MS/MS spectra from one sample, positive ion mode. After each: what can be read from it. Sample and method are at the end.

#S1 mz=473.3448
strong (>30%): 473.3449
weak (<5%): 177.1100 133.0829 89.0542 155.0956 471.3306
Likely 2,2-dicyclohexyl-1,4,7,10,13,16,19-heptaoxacyclohenicosane, C1CCC(C2(C3CCCCC3)COCCOCCOCCOCCOCCOCCO2)CC1 (C26H48O7, [M+H]+). RT 284 s.

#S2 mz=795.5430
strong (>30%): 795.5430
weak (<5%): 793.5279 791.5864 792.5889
Best ion formula, uncertain: C39H80NaO14+. This ion alone may not settle the call. RT 285 s.

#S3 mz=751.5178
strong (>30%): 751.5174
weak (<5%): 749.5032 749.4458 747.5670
Composition C37H76NaO13+; not identified further. This ion alone may not settle the call. RT 285 s.

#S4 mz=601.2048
strong (>30%): 601.2048 [precursor]
medium (5-30%): 381.0965 [C12H22NaO12+]
weak (<5%): 479.1663 [C18H32NaO13+ (C7H6O2 lost)] 382.1009 233.0771 [C11H14NaO4+] 133.0836 [C6H13O3+] 480.1695 169.1936 [C12H25+] 598.3756 221.1374 [C10H21O5+] 177.1153 583.4360 599.3392 599.3757
Best ion formula, uncertain: C25H38NaO15+. The call may need more than this one scan. (p = 0.68). RT 286 s.

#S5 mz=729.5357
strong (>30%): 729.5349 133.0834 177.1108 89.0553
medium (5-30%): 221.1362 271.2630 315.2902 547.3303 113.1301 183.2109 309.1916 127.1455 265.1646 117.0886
Composition C37H77O13+; not identified further. RT 289 s.

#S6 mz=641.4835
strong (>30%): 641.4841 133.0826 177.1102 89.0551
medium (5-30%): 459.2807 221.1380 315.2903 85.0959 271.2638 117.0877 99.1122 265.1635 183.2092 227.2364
Best ion formula, uncertain: C33H69O11+. A better scan would help confirm this. RT 291 s.

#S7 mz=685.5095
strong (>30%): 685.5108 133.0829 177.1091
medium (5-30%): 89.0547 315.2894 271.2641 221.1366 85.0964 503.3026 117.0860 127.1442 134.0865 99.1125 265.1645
Best ion formula, uncertain: C35H73O12+. A better scan would help confirm this. Much of the strong signal is not assigned to this ion. RT 291 s.

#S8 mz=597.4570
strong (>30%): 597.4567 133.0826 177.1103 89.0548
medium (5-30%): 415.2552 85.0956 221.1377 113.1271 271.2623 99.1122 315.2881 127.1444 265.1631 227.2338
C31H65O10+; most likely C31H64O10 as [M+H]+. No structure assigned. RT 293 s.

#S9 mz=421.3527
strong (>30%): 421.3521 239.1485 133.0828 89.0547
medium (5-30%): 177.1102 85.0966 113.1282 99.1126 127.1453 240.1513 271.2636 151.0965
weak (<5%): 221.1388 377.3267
Composition C23H49O6+; not identified further. A better scan would help confirm this. RT 294 s.

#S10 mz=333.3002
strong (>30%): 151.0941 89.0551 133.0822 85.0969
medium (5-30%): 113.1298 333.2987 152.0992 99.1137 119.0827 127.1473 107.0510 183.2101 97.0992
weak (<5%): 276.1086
Best ion formula, uncertain: C19H41O4+. A better scan would help confirm this. Much of the strong signal is not assigned to this ion. RT 295 s.

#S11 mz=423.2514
strong (>30%): 180.9878 [C4H6O6P+] 237.0518 [C8H14O6P+ (C12H26O lost)]
medium (5-30%): 423.2513 [precursor] 293.1151 [C12H22O6P+ (C8H18O lost)] 367.1878 [C16H32O7P+ (C4H8 lost)] 198.9988 [C4H8O7P+] 311.1255 [C12H24O7P+ (C8H16 lost)] 162.9770 [C4H4O5P+] 349.1780 [C16H30O6P+ (C4H10O lost)] 152.9921 255.0620 [C8H16O7P+ (C12H24 lost)]
weak (<5%): 134.9808 239.1483 421.3542
Likely dibutyl 2-dibutoxyphosphorylbutanedioate, CCCCOC(=O)CC(C(=O)OCCCC)P(=O)(OCCCC)OCCCC (C20H39O7P, [M+H]+). (p = 0.76). RT 296 s.
Chance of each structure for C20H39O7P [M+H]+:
  dibutyl 2-dibutoxyphosphorylbutanedioate, CCCCOC(=O)CC(C(=O)OCCCC)P(=O)(OCCCC)OCCCC: 0.76
  something else: 0.24

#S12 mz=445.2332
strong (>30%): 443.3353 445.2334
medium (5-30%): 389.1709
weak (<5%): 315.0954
Best ion formula, uncertain: C20H39NaO7P+. Much of the strong signal is not assigned to this ion. RT 296 s.

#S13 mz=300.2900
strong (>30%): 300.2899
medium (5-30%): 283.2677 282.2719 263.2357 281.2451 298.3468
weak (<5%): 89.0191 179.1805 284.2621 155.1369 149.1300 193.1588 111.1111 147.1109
Best ion formula, uncertain: C18H38NO2+. RT 298 s.

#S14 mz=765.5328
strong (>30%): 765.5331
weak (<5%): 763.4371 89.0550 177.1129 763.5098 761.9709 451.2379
Best ion formula, uncertain: C42H79NaO8P+. This ion alone may not settle the call. RT 301 s.

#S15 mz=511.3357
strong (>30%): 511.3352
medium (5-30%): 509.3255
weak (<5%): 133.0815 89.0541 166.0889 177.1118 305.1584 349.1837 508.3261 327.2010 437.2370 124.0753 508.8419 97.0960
Composition C30H48NaO5+; not identified further. This ion alone may not settle the call. RT 304 s.

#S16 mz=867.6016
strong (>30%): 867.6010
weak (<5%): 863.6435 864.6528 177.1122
Best ion formula, uncertain: C43H88NaO15+. This ion alone may not settle the call. RT 306 s.

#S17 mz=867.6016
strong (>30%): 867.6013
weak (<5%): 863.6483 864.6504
Best ion formula, uncertain: C43H88NaO15+. This ion alone may not settle the call. RT 306 s.

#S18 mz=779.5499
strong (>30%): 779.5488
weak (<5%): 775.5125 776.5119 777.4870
Best ion formula, uncertain: C46H76NaO8+. A better scan would help confirm this. RT 307 s.

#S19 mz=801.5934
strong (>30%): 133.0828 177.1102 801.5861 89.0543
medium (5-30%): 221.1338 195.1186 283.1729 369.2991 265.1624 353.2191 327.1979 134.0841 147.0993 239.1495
Best ion formula, uncertain: C41H85O14+. RT 307 s.

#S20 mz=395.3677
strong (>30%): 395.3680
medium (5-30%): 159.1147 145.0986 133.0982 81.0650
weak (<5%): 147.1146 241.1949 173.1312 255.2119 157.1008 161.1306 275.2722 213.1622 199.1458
Best ion formula, uncertain: C29H47+. RT 309 s.

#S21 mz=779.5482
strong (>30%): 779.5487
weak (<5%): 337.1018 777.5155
Best ion formula, uncertain: C46H76NaO8+. A better scan would help confirm this. (p = 0.77). RT 310 s.

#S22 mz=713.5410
strong (>30%): 713.5393 [precursor] 133.0840 [C6H13O3+] 177.1121 [C8H17O4+] 371.2262 [C16H35O9+] 89.0548 327.2056
medium (5-30%): 87.0404 175.0949 [C8H15O4+] 411.2549 [C19H39O9+] 147.0989 209.1366 [C9H21O5+] 285.2809 239.1519 372.2309
Best ion formula, uncertain: C37H77O12+. (p = 0.56). RT 310 s.

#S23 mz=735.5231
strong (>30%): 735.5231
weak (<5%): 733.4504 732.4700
Best ion formula, uncertain: C37H76NaO12+. This ion alone may not settle the call. RT 311 s.

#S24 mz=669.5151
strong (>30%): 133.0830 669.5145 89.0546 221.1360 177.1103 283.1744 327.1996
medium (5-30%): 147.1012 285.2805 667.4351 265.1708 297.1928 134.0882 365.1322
Best ion formula, uncertain: C35H73O11+. RT 311 s.

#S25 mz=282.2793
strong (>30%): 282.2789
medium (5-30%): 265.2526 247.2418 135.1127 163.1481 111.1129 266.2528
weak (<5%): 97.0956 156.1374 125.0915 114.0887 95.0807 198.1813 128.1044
Probably FA 18:1 amide, C18H35NO, as [M+H]+. RT 313 s.

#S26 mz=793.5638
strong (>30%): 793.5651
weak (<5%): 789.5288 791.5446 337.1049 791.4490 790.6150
Best ion formula, uncertain: C44H83NaO8P+. This ion alone may not settle the call. RT 316 s.

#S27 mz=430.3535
strong (>30%): 188.1271 [C9H18NO3+] 430.3544 [precursor]
medium (5-30%): 206.1370 [C9H20NO4+] 428.3020 428.3410 89.0531 413.3372 427.3367 411.3609
weak (<5%): 189.1288 412.3396 427.7811 81.0630 411.3300
C24H48NO5+; most likely C24H47NO5 as [M+H]+. No structure assigned. Class: Fatty Acyls. A better scan would help confirm this. (p = 0.91). RT 316 s.

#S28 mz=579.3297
strong (>30%): 262.9947 449.1935 [C20H34O9P+ (C8H18O lost)] 579.3294 [precursor] 180.9877 [C4H6O6P+] 505.2548 [C24H42O9P+ (C4H10O lost)] 319.0569
medium (5-30%): 234.9983 [C7H8O7P+] 523.2676 [C24H44O10P+ (C4H8 lost)] 237.0521 393.1294 [C16H26O9P+ (C12H26O lost)] 375.1185 506.2585 293.1143 450.1981
Best ion formula, uncertain: C28H52O10P+. (p = 0.67). RT 318 s.

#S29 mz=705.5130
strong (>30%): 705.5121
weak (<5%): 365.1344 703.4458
Best ion formula, uncertain: C36H74NaO11+. This ion alone may not settle the call. RT 320 s.

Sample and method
Organism or sample type: Homo sapiens
MS platform: maXis
Sample metadata: material: skin; clinical group: healthy
Dataset: DrugMetabolism
